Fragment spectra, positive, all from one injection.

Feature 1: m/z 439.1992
- large (over 20%): 70.0654 [C4H8N+]	72.0810 [C4H10N+]	86.0965 [C5H12N+]	120.0808 [C8H10N+]	159.0916 [C10H11N2+]	167.0703 [C9H11O3+]	188.0704 [C11H10NO2+]	205.0975 [C11H13N2O2+]	207.1135 [C11H15N2O2+]	235.1079 [C12H15N2O3+]	292.1279 [C14H18N3O4+]
- medium (5 to 20%): 60.0448 [C2H6NO+]	84.0444 [C4H6NO+]	84.0809 [C5H10N+]	107.0492 [C7H7O+]	110.0712 [C5H8N3+]	116.0705 [C5H10NO2+]	129.1018 [C6H13N2O+]	130.0649 [C9H8N+]	136.0754 [C8H10NO+]	161.0593 [C10H9O2+]	162.0913 [C10H12NO+]	163.0757 [C10H11O2+]	189.0742	193.0864 [C11H13O3+]	206.1013	355.1529 [C21H23O5+]	439.1933 [C23H27N4O5+ (precursor)]
[M+H]+ of C23H26N4O5; a weak lead is NC(Cc1ccccc1)C(=O)NC(CO)C(=O)NC(Cc1c[nH]c2ccccc12)C(=O)O or something close to it. Estimated probability 0.52. It comes off at 163 s.
Candidates for C23H26N4O5 [M+H]+, with the chance of each: NC(CO)C(=O)NC(Cc1ccccc1)C(=O)NC(Cc1c[nH]c2ccccc12)C(=O)O, p=0.11 | NC(Cc1ccccc1)C(=O)NC(CO)C(=O)NC(Cc1c[nH]c2ccccc12)C(=O)O, p=0.11 | something else, p=0.78

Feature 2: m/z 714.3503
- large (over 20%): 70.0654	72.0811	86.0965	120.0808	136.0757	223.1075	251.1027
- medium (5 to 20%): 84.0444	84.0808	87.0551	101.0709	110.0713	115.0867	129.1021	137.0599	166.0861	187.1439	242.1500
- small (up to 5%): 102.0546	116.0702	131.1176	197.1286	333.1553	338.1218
By mass alone: 136.0757 C8H10NO+, 120.0808 C8H10N+, 115.0867 C5H11N2O+, 101.0709 C4H9N2O+, 87.0551 C3H7N2O+, 86.0965 C5H12N+, 84.0808 C5H10N+, 84.0444 C4H6NO+, 72.0811 C4H10N+, 70.0654 C4H8N+. Possible markers: 136.0757 (tyrosine immonium), 120.0808 (phenylalanine immonium), 86.0965 (leucine or isoleucine immonium). Formula: undetermined. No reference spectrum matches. It comes off at 163 s.

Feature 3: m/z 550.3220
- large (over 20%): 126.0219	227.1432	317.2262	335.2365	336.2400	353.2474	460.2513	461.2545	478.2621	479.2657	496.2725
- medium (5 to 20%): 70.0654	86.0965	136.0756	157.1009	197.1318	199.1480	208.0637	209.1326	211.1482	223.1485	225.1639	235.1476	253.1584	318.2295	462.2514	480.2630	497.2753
By mass alone: 157.1009 C12H13+, 86.0965 C5H12N+, 70.0654 C4H8N+. Possible markers: 86.0965 (leucine or isoleucine immonium). Formula: undetermined. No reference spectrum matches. It comes off at 168 s.

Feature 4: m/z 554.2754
- large (over 20%): 86.0965 [C5H12N+]	148.0039 [C2H7NNaO3S+]	429.2614 [C24H38NaO5+]
- medium (5 to 20%): 70.0655 [C4H8N+]	72.0811 [C4H10N+]	110.0713	120.0808 [C8H10N+]	136.0757 [C8H10NO+]	393.2413	411.2507	430.2630	500.2425	518.2491	536.2640 [C26H43NNaO7S+]	554.2698 [C26H45NNaO8S+ (precursor)]
Tentative composition C26H45NNaO8S+. Class: Steroids and steroid derivatives. Estimated probability 0.66. It comes off at 169 s.
Candidates for C26H45NO8S [M+Na]+, with the chance of each: CC(CCC(=O)NCCS(=O)(=O)O)C1CCC2C3C(O)CC4C(O)C(O)CCC4(C)C3CC(O)C12C, p=0.05 | CC(CCC(=O)NCCS(=O)(=O)O)C1CCC2(O)C3C(O)CC4CC(O)CC(O)C4(C)C3CCC12C, p=0.04 | CC(CCC(=O)NCCS(=O)(=O)O)C1CCC2C3C(O)C(O)C4CC(O)CCC4(C)C3CC(O)C12C (in silico), p=0.03 | something else, p=0.88

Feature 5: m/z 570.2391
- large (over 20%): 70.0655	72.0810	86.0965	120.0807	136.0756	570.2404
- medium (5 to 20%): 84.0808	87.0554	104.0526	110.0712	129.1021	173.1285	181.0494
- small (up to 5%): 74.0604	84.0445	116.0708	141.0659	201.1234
By mass alone: 173.1285 C8H17N2O2+, 120.0807 C8H10N+, 110.0712 C5H8N3+, 87.0554 C3H7N2O+, 86.0965 C5H12N+, 84.0808 C5H10N+, 72.0810 C4H10N+, 70.0655 C4H8N+. Possible markers: 120.0807 (phenylalanine immonium), 110.0712 (histidine immonium), 86.0965 (leucine or isoleucine immonium). Formula: undetermined. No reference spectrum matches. It comes off at 169 s.

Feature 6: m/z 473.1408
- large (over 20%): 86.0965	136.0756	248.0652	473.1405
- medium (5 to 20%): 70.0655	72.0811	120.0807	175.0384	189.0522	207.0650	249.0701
By mass alone: 120.0807 C8H10N+, 86.0965 C5H12N+, 72.0811 C4H10N+, 70.0655 C4H8N+. Possible markers: 86.0965 (leucine or isoleucine immonium). Formula: undetermined. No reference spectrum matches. It comes off at 182 s.

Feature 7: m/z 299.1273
- large (over 20%): 107.0491 [C7H7O+]	133.0648 [C9H9O+]	255.0650 [C15H11O4+]
- medium (5 to 20%): 134.0677	145.0646 [C10H9O+]	149.0596 [C9H9O2+]	245.0960 [C18H13O+]	263.1061 [C18H15O2+]	281.1164 [C18H17O3+]
- small (up to 5%): 108.0525
[M+H]+ of C18H18O4; best candidate, uncertain: Enterolactone, O=C1OCC(Cc2cccc(O)c2)C1Cc1cccc(O)c1. Estimated probability 0.54. It comes off at 184 s.
Candidates for C18H18O4 [M+H]+, with the chance of each: Enterolactone, O=C1OCC(Cc2cccc(O)c2)C1Cc1cccc(O)c1, p=0.54 | something else, p=0.46

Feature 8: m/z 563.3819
- large (over 20%): 70.0654 [C4H8N+]	86.0965 [C5H12N+]	116.0706 [C5H10NO2+]	563.3805 [C30H51N4O6+ (precursor)]
- medium (5 to 20%): 72.0810 [C4H10N+]	115.0863 [C5H11N2O+]	118.0867 [C5H12NO2+]	120.0809 [C8H10N+]	126.0219	158.0925 [C6H12N3O2+]	159.0924 [C10H11N2+]	175.1187 [C6H15N4O2+]
- small (up to 5%): 60.0560	74.0604 [C3H8NO+]	81.0700 [C6H9+]	84.0448 [C4H6NO+]	105.0699 [C8H9+]	110.0712 [C5H8N3+]	112.0868 [C5H10N3+]	136.0751 [C8H10NO+]	159.1172 [C12H15+]	161.1332 [C12H17+]	169.0761 [C11H9N2+]	173.1312	208.0638	213.1622	263.1013 [C13H15N2O4+]	307.2399
Tentative composition C30H51N4O6+. Estimated probability 0.69. It comes off at 192 s.

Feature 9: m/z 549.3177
- large (over 20%): 126.0219 [C2H8NO3S+]	335.2362	460.2510 [C26H38NO4S+]	478.2617 [C26H40NO5S+]	479.2668
- medium (5 to 20%): 72.0810 [C4H10N+]	86.0965 [C5H12N+]	95.0853 [C7H11+]	145.1010 [C11H13+]	159.1166 [C12H15+]	197.1318 [C15H17+]	208.0636 [C7H14NO4S+]	213.1633 [C16H21+]	227.1427 [C16H19O+]	235.1484	253.1593	253.1950 [C19H25+]	307.2415	317.2255 [C16H33N2O2S+]	336.2390	353.2489	461.2529	496.2709 [C26H42NO6S+]	514.2829 [C26H44NO7S+]
Tentative composition C26H49N2O8S+. Class: Steroids and steroid derivatives. Estimated probability 0.72. It comes off at 195 s.
Candidates for C26H45NO8S [M+NH4]+, with the chance of each: CC(CCC(=O)NCCS(=O)(=O)O)C1CCC2C3C(O)CC4C(O)C(O)CCC4(C)C3CC(O)C12C, p=0.07 | CC(CCC(=O)NCCS(=O)(=O)O)C1CCC2(O)C3C(O)CC4CC(O)CC(O)C4(C)C3CCC12C, p=0.05 | something else, p=0.88

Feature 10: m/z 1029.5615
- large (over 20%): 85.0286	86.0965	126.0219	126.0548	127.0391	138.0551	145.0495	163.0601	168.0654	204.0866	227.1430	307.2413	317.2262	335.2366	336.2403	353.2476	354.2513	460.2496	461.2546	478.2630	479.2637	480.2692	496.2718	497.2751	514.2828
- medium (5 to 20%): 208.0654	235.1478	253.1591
By mass alone: 138.0551 C7H8NO2+, 127.0391 C6H7O3+, 86.0965 C5H12N+, 85.0286 C4H5O2+. Possible markers: 86.0965 (leucine or isoleucine immonium). Formula: undetermined. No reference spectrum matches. It comes off at 195 s.

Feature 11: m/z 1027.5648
- large (over 20%): 70.0655 [C4H8N+]	126.0219 [C2H8NO3S+]	335.2367	353.2484	478.2620	496.2712	514.2801
- medium (5 to 20%): 84.0810 [C5H10N+]	85.0284 [C4H5O2+]	86.0964 [C5H12N+]	127.0391 [C6H7O3+]	138.0543 [C7H8NO2+]	163.0596 [C6H11O5+]	183.1171 [C14H15+]	208.0641 [C7H14NO4S+]	209.1308 [C8H21N2O2S+]	243.1742 [C17H23O+]	284.2083	336.2402	460.2502	462.2554	479.2654	1016.4210
- small (up to 5%): 104.9573	120.0810 [C8H10N+]	129.1015 [C6H13N2O+]	165.9966 [C7H4NO2S+]	205.0027
C52H87N2O14S2+; most likely C26H43NO7S as [2M+H]+. No structure assigned. Class: Steroids and steroid derivatives. This ion alone may not settle the call. Estimated probability 0.76. It comes off at 197 s.

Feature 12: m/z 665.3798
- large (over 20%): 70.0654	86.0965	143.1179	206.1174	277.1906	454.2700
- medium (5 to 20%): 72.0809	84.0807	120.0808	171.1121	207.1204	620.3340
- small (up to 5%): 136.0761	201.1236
By mass alone: 143.1179 C7H15N2O+, 120.0808 C8H10N+, 86.0965 C5H12N+, 84.0807 C5H10N+, 72.0809 C4H10N+, 70.0654 C4H8N+. Possible markers: 86.0965 (leucine or isoleucine immonium), 70.0654 (proline immonium). Formula: undetermined. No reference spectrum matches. It comes off at 198 s.

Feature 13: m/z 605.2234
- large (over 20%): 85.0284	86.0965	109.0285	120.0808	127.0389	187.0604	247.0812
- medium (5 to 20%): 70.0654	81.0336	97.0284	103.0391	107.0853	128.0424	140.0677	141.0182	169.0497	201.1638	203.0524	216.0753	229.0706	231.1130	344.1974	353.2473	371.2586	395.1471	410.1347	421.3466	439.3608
By mass alone: 120.0808 C8H10N+, 109.0285 C6H5O2+, 107.0853 C8H11+, 103.0391 C4H7O3+, 97.0284 C5H5O2+, 86.0965 C5H12N+, 85.0284 C4H5O2+, 81.0336 C5H5O+, 70.0654 C4H8N+. Possible markers: 120.0808 (phenylalanine immonium), 86.0965 (leucine or isoleucine immonium). Formula: undetermined. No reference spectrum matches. It comes off at 204 s.

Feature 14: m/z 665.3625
- large (over 20%): 126.0219 [C2H8NO3S+]	319.2410	337.2528	462.2669	463.2698	480.2760
- medium (5 to 20%): 70.0655 [C4H8N+]	72.0811 [C4H10N+]	86.0964 [C5H12N+]	208.0629	209.1328	227.1437 [C16H19O+]	338.2559	481.2793	498.2892	516.2996 [C26H46NO7S+]
- small (up to 5%): 213.1630 [C16H21+]	320.2443	338.0757 [C8H20NO11S+]	381.0978 [C13H21N2O9S+]
C31H57N2O11S+; most likely C31H53NO11S as [M+NH4]+. No structure assigned. Estimated probability 0.89. It comes off at 205 s.
Candidates for C31H53NO11S [M+NH4]+, with the chance of each: CC(CCC(=O)NCCS(=O)(=O)O)C1CCC2C3C(O)CC4CC(OC5OCC(O)C(O)C5O)CCC4(C)C3CC(O)C12C (in silico), p=0.09 | CC(CCC(=O)NCCS(=O)(=O)O)C1CCC2C3C(O)CC4CC(O)CCC4(C)C3CC(OC3OCC(O)C(O)C3O)C12C (in silico), p=0.05 | something else, p=0.86

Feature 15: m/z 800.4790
- large (over 20%): 70.0654	86.0965	95.0855 [C7H11+]	141.0182 [C6H5O4+]	177.1644 [C13H21+]	187.1084	421.3474 [C30H45O+]	439.3575 [C30H47O2+]
- medium (5 to 20%): 72.0813	81.0702 [C6H9+]	91.9281	97.0284 [C5H5O2+]	107.0854 [C8H11+]	109.0284 [C6H5O2+]	109.1012 [C8H13+]	111.0802 [C7H11O+]	120.0806	135.1176 [C10H15+]	139.1100	149.1326 [C11H17+]	163.1468	189.1618	197.1320 [C15H17+]	199.1484 [C15H19+]	203.1789 [C15H23+]	219.1748 [C15H23O+]	245.1912 [C17H25O+]	381.3194
Tentative composition C41H70NO14+. Estimated probability 0.58. It comes off at 209 s.

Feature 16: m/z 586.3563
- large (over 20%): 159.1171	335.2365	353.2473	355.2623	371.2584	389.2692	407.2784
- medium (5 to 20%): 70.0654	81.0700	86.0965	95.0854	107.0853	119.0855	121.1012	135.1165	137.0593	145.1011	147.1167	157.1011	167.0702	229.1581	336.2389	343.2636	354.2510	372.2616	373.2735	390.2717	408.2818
By mass alone: 159.1171 C12H15+, 157.1011 C12H13+, 147.1167 C11H15+, 145.1011 C11H13+, 135.1165 C10H15+, 121.1012 C9H13+, 119.0855 C9H11+, 107.0853 C8H11+, 95.0854 C7H11+, 86.0965 C5H12N+, 81.0700 C6H9+, 70.0654 C4H8N+. Possible markers: 86.0965 (leucine or isoleucine immonium). Formula: undetermined. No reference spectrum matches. It comes off at 217 s.

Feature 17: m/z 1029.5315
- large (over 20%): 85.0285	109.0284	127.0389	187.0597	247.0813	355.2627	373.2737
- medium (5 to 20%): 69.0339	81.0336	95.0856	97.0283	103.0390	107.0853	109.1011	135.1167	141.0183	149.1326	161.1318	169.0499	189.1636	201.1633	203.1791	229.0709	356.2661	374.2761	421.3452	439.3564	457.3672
By mass alone: 161.1318 C12H17+, 149.1326 C11H17+, 135.1167 C10H15+, 109.1011 C8H13+, 109.0284 C6H5O2+, 107.0853 C8H11+, 103.0390 C4H7O3+, 95.0856 C7H11+, 85.0285 C4H5O2+, 81.0336 C5H5O+, 69.0339 C4H5O+. Formula: undetermined. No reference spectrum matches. It comes off at 223 s.

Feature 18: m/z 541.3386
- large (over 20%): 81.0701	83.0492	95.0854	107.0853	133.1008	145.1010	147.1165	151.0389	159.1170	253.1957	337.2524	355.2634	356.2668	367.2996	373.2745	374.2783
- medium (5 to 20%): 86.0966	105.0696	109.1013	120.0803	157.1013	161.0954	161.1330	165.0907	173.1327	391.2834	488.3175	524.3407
By mass alone: 173.1327 C13H17+, 161.1330 C12H17+, 159.1170 C12H15+, 157.1013 C12H13+, 147.1165 C11H15+, 145.1010 C11H13+, 133.1008 C10H13+, 120.0803 C8H10N+, 109.1013 C8H13+, 107.0853 C8H11+, 105.0696 C8H9+, 95.0854 C7H11+, 86.0966 C5H12N+, 83.0492 C5H7O+, 81.0701 C6H9+. Formula: undetermined. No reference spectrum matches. It comes off at 223 s.

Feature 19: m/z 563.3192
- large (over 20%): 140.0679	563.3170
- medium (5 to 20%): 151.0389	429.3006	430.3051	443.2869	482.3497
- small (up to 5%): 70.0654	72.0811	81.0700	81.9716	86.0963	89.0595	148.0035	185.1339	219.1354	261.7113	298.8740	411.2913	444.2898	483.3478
By mass alone: 89.0595 C4H9O2+, 86.0963 C5H12N+, 81.0700 C6H9+, 72.0811 C4H10N+, 70.0654 C4H8N+. Formula: undetermined. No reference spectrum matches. It comes off at 226 s.

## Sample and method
Sample origin: Mus musculus
Mass spectrometer: Q Exactive
Preparation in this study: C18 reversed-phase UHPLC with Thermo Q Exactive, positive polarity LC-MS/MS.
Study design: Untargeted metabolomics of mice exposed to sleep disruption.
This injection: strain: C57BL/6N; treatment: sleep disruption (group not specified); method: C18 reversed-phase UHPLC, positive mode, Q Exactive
Study: ONR MouseStudy
Keywords: Sleep disruption
